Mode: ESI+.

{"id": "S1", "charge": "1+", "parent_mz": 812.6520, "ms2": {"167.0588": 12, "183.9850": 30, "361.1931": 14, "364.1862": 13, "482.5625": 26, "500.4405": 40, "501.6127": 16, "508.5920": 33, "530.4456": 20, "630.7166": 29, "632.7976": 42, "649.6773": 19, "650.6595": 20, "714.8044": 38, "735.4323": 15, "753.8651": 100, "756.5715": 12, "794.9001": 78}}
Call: Tentative composition C47H91NO7P+. This scan alone may not settle the call. RT 65.5 min.

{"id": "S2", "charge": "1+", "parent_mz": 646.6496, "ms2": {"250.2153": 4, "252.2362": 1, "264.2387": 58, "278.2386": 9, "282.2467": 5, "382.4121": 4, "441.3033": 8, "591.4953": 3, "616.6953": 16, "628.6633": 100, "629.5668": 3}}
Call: Composition C43H84NO2+; not identified further. This scan alone may not settle the call. Some main peaks are unassigned, so the spectrum may be mixed. RT 65.6 min.

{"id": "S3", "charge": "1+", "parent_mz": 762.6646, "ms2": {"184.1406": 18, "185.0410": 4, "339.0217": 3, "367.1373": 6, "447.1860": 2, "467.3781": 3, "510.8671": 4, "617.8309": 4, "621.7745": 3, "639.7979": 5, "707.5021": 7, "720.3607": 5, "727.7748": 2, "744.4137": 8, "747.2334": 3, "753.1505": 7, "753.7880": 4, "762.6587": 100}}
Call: Composition C47H88NO6+; not identified further. This scan alone may not settle the call. RT 65.7 min.

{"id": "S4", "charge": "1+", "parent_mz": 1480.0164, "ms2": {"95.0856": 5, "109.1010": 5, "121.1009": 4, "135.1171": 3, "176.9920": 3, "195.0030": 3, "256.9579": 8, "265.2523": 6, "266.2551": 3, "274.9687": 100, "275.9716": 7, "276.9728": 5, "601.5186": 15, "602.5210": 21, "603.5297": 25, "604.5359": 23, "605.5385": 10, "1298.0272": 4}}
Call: Tentative composition C81H148NaO17P2+. The selected precursor is its M+2 isotope peak. Estimated probability 0.74. RT 65.9 min.

{"id": "S5", "charge": "1+", "parent_mz": 601.5195, "ms2": {"91.0543": [13, "C7H7+"], "93.0699": [33, "C7H9+"], "95.0855": [100, "C7H11+"], "97.1012": [26, "C7H13+"], "105.0698": [9, "C8H9+"], "107.0855": [27, "C8H11+"], "109.1012": [53, "C8H13+"], "111.1168": [9, "C8H15+"], "119.0854": [10, "C9H11+"], "121.1011": [41, "C9H13+"], "123.1167": [24, "C9H15+"], "133.1009": [14, "C10H13+"], "135.1167": [33, "C10H15+"], "137.1323": [8, "C10H17+"], "147.1165": [10, "C11H15+"], "149.1323": [14, "C11H17+"], "161.1321": [6, "C12H17+"], "163.1478": [8, "C12H19+"]}}
Call: Likely formula C39H70O5 ([M+H-H2O]+, ion C39H69O4+). Estimated probability 0.83. RT 65.9 min.

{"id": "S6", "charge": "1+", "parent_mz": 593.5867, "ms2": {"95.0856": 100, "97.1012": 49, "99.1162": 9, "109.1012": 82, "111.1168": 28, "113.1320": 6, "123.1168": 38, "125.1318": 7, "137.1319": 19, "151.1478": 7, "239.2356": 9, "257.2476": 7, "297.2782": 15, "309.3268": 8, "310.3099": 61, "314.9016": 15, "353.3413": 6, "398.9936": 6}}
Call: Small ions: 151.1478 C11H19+, 137.1319 C10H17+, 125.1318 C9H17+, 123.1168 C9H15+, 113.1320 C8H17+, 111.1168 C8H15+, 109.1012 C8H13+, 99.1162 C7H15+, 97.1012 C7H13+, 95.0856 C7H11+. RT 65.9 min.

{"id": "S7", "charge": "1+", "parent_mz": 1478.0045, "ms2": {"93.0700": 2, "95.0855": [6, "C7H11+"], "97.1012": 2, "109.1013": [4, "C8H13+"], "121.1010": 3, "123.1168": 3, "135.1166": 3, "176.9929": 3, "195.0027": 3, "256.9582": [11, "C3H8NaO8P2+"], "263.2370": 2, "265.2521": [8, "C18H33O+"], "274.9688": [100, "C3H10NaO9P2+"], "601.5183": 45, "602.5096": 2, "603.5336": 44, "875.4813": 2, "877.4893": 3}}
Call: A weak lead: CL 72:5, C81H148O17P2, [M+Na]+. Estimated probability 0.58. RT 66.0 min.

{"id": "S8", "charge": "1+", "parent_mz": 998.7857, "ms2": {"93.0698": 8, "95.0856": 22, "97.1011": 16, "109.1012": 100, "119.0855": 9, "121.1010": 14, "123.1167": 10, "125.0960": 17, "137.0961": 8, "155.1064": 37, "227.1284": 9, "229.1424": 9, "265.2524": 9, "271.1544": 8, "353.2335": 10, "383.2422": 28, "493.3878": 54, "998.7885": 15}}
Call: Small ions: 137.0961 C9H13O+, 125.0960 C8H13O+, 123.1167 C9H15+, 121.1010 C9H13+, 119.0855 C9H11+, 109.1012 C8H13+, 97.1011 C7H13+, 95.0856 C7H11+, 93.0698 C7H9+. RT 66.1 min.

{"id": "S9", "charge": "1+", "parent_mz": 663.4528, "ms2": {"95.0856": [5, "C7H11+"], "97.1011": 4, "109.1012": 4, "111.1166": 1, "121.1014": 1, "123.1168": 2, "135.1163": 2, "268.3007": 2, "296.3295": 1, "363.1708": 1, "383.1404": [13, "C22H24O4P+"], "439.2024": [53, "C26H32O4P+"], "495.2647": [100, "C30H40O4P+"], "551.3278": [14, "C34H48O4P+"]}}
Call: [M+H]+ of C42H63O4P; probably Tris(2,4-di-tert-butylphenyl)phosphate, CC(C)(C)c1ccc(OP(=O)(Oc2ccc(C(C)(C)C)cc2C(C)(C)C)Oc2ccc(C(C)(C)C)cc2C(C)(C)C)c(C(C)(C)C)c1 or a near isomer. Class: Organic phosphoric acids and derivatives. Estimated probability 0.82. RT 66.1 min.
Chance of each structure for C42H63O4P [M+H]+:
Tris(2,4-di-tert-butylphenyl)phosphate, CC(C)(C)c1ccc(OP(=O)(Oc2ccc(C(C)(C)C)cc2C(C)(C)C)Oc2ccc(C(C)(C)C)cc2C(C)(C)C)c(C(C)(C)C)c1 0.43
tris(3,5-ditert-butylphenyl) phosphate, CC(C)(C)c1cc(OP(=O)(Oc2cc(C(C)(C)C)cc(C(C)(C)C)c2)Oc2cc(C(C)(C)C)cc(C(C)(C)C)c2)cc(C(C)(C)C)c1 0.03
something else 0.54

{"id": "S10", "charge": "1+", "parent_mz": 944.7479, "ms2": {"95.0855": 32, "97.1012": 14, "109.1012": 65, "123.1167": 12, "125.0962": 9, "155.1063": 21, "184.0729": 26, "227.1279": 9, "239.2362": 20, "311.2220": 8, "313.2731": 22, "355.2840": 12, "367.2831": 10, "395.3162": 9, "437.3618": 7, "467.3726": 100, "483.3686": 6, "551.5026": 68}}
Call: Small ions: 125.0962 C8H13O+, 123.1167 C9H15+, 109.1012 C8H13+, 97.1012 C7H13+, 95.0855 C7H11+. RT 66.2 min.

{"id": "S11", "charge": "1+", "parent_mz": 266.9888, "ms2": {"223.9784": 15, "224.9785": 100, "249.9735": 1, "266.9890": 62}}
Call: Likely inorganic or metal-containing ion. Estimated probability 0.80. RT 66.5 min.

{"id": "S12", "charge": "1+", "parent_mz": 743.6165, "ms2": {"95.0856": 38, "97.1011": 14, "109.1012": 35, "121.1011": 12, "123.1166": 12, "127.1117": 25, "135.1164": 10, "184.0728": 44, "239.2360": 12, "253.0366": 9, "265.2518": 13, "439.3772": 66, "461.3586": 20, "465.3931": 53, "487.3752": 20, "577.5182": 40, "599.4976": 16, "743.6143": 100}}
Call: Small ions: 135.1164 C10H15+, 127.1117 C8H15O+, 123.1166 C9H15+, 121.1011 C9H13+, 109.1012 C8H13+, 97.1011 C7H13+, 95.0856 C7H11+. RT 66.8 min.

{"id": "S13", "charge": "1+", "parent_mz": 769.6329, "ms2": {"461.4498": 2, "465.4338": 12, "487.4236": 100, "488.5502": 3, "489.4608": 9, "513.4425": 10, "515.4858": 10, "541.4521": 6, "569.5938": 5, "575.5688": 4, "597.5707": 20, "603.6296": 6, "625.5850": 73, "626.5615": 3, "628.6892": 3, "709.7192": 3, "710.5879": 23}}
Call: Tentative composition C47H86NaO6+. This scan alone may not settle the call. RT 67.0 min.

{"id": "S14", "charge": "1+", "parent_mz": 663.4533, "ms2": {"95.0856": 3, "109.1013": 2, "439.2026": [17, "C26H32O4P+"], "495.2649": [100, "C30H40O4P+"], "551.3273": [53, "C34H48O4P+"], "607.3895": [12, "C38H56O4P+ (C4H8 lost)"], "663.4505": [1, "C42H64O4P+ (precursor)"]}}
Call: [M+H]+ of C42H63O4P, probably Tris(2,4-di-tert-butylphenyl)phosphate, CC(C)(C)c1ccc(OP(=O)(Oc2ccc(C(C)(C)C)cc2C(C)(C)C)Oc2ccc(C(C)(C)C)cc2C(C)(C)C)c(C(C)(C)C)c1. Class: Organic phosphoric acids and derivatives. Estimated probability 0.80. RT 67.1 min.
Chance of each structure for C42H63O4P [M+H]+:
Tris(2,4-di-tert-butylphenyl)phosphate, CC(C)(C)c1ccc(OP(=O)(Oc2ccc(C(C)(C)C)cc2C(C)(C)C)Oc2ccc(C(C)(C)C)cc2C(C)(C)C)c(C(C)(C)C)c1 0.80
tris(3,5-ditert-butylphenyl) phosphate, CC(C)(C)c1cc(OP(=O)(Oc2cc(C(C)(C)C)cc(C(C)(C)C)c2)Oc2cc(C(C)(C)C)cc(C(C)(C)C)c2)cc(C(C)(C)C)c1 0.04
something else 0.16

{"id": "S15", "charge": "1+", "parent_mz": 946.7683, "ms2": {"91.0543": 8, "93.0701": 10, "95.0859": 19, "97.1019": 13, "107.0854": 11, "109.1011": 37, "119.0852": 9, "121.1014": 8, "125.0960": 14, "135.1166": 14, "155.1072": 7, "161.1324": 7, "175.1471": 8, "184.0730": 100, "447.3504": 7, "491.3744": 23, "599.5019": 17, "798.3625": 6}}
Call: Small ions: 161.1324 C12H17+, 155.1072 C9H15O2+, 135.1166 C10H15+, 125.0960 C8H13O+, 121.1014 C9H13+, 119.0852 C9H11+, 109.1011 C8H13+, 107.0854 C8H11+, 97.1019 C7H13+, 95.0859 C7H11+, 93.0701 C7H9+, 91.0543 C7H7+. RT 67.2 min.

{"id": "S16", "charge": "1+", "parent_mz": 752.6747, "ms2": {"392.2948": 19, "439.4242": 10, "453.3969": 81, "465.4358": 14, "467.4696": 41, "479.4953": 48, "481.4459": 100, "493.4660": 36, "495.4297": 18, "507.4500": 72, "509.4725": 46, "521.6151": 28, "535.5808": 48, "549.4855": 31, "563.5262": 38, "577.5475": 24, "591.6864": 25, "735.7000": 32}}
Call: Tentative composition C46H90NO6+. RT 67.2 min.

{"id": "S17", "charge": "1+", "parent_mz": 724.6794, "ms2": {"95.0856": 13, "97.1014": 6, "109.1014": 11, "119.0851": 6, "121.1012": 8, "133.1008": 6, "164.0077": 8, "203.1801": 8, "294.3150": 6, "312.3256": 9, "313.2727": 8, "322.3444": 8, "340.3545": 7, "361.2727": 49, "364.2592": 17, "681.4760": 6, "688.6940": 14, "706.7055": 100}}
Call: Tentative composition C45H90NO5+. This scan alone may not settle the call. Some main peaks are unassigned, so the spectrum may be mixed. RT 67.2 min.

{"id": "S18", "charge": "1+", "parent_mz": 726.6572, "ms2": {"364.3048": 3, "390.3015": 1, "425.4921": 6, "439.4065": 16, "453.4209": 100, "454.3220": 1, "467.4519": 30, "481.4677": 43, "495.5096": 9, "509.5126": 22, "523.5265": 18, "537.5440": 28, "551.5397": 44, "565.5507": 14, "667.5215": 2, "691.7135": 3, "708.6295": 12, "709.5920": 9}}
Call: Composition C44H88NO6+; not identified further. This scan alone may not settle the call. RT 67.3 min.

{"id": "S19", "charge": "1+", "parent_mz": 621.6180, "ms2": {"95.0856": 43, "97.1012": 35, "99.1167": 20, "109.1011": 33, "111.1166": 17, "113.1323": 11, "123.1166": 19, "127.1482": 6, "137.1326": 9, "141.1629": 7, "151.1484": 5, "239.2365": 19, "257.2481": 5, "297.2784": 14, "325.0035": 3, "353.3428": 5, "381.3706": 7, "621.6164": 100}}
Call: Ranked ion formulas (unconfirmed): C41H81O3+ (score 0.81, explains 90%). Top candidate: [M+H]+ of C41H80O3. If C41H81O3+: fragments: 381.3706 C25H49O2+, 353.3428 C23H45O2+, 297.2784 C19H37O2+, 257.2481 C16H33O2+, 239.2365 C16H31O+, 151.1484 C11H19+, 141.1629 C10H21+, 137.1326 C10H17+, 127.1482 C9H19+, 123.1166 C9H15+, 113.1323 C8H17+, 111.1166 C8H15+, 109.1011 C8H13+, 99.1167 C7H15+, 97.1012 C7H13+, 95.0856 C7H11+. RT 67.4 min.

{"id": "S20", "charge": "1+", "parent_mz": 691.6594, "ms2": {"93.0697": [8, "C7H9+"], "95.0856": [53, "C7H11+"], "97.1012": [100, "C7H13+"], "107.0858": [7, "C8H11+"], "109.1012": [47, "C8H13+"], "111.1168": [54, "C8H15+"], "121.1011": [31, "C9H13+"], "123.1167": [20, "C9H15+"], "125.1328": [16, "C9H17+"], "135.1169": [27, "C10H15+"], "137.1325": [10, "C10H17+"], "149.1323": [16, "C11H17+"], "163.1485": [8, "C12H19+"], "184.0733": 13, "247.2418": [25, "C18H31+"], "265.2523": [37, "C18H33O+"], "339.2892": [47, "C21H39O3+"], "691.6562": [44, "C45H87O4+ (precursor)"]}}
Call: Tentative composition C45H87O4+. Estimated probability 0.56. RT 67.5 min.

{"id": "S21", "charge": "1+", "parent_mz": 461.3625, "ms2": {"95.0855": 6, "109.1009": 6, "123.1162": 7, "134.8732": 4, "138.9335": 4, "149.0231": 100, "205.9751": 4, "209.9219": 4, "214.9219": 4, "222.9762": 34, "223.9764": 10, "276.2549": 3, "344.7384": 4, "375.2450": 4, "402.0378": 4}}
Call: Small ions: 123.1162 C9H15+, 109.1009 C8H13+, 95.0855 C7H11+. RT 67.7 min.

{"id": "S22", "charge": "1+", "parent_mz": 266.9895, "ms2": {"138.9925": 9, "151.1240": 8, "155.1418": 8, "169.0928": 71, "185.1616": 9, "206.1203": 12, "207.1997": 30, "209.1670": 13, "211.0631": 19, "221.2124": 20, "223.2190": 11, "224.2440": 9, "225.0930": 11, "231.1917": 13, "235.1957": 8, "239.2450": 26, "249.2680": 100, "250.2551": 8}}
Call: Likely inorganic or metal-containing ion. This scan alone may not settle the call. Estimated probability 0.78. RT 67.8 min.

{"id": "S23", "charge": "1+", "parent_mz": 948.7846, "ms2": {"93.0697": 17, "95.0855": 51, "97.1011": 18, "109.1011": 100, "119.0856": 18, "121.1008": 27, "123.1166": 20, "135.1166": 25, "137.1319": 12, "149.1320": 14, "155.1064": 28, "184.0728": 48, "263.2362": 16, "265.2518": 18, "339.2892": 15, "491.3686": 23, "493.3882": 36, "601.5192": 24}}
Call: Small ions: 149.1320 C11H17+, 137.1319 C10H17+, 135.1166 C10H15+, 123.1166 C9H15+, 121.1008 C9H13+, 119.0856 C9H11+, 109.1011 C8H13+, 97.1011 C7H13+, 95.0855 C7H11+, 93.0697 C7H9+. RT 67.9 min.

{"id": "S24", "charge": "1+", "parent_mz": 467.4091, "ms2": {"93.0700": 1, "95.0856": [100, "C7H11+"], "97.1012": [16, "C7H13+"], "109.1012": [55, "C8H13+"], "111.1168": [5, "C8H15+"], "123.1168": [18, "C9H15+"], "125.1329": 1, "127.1120": 3, "137.1323": [21, "C10H17+"], "151.1483": 3, "155.1072": 3, "155.1428": [34, "C10H19O+"], "165.1636": 3, "183.1736": [5, "C12H23O+"], "211.2055": 2, "221.2257": 1, "239.2363": [8, "C16H31O+"], "467.4086": [49, "C29H55O4+ (precursor)"]}}
Call: Tentative composition C29H55O4+. Class: Glycerolipids. Estimated probability 0.66. RT 67.9 min.

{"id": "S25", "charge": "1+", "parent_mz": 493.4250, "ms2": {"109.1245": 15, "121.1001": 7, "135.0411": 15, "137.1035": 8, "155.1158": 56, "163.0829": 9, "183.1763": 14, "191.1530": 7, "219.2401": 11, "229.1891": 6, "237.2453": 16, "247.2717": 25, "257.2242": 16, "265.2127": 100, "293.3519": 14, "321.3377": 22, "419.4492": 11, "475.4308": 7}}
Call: Composition C31H57O4+; not identified further. This scan alone may not settle the call. RT 68.1 min.

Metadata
Species: Homo sapiens
MS platform: LTQ Orbitrap Velos
Method: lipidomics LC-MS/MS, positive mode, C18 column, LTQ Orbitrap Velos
Treatment: pandemic H1N1 influenza virus (Cal04)
Time: 36 h
Extract: MPLEx chloroform/methanol, organic phase (lipids)
Strain: Calu-3
Material: cultured lung cells, lipid extract
Study: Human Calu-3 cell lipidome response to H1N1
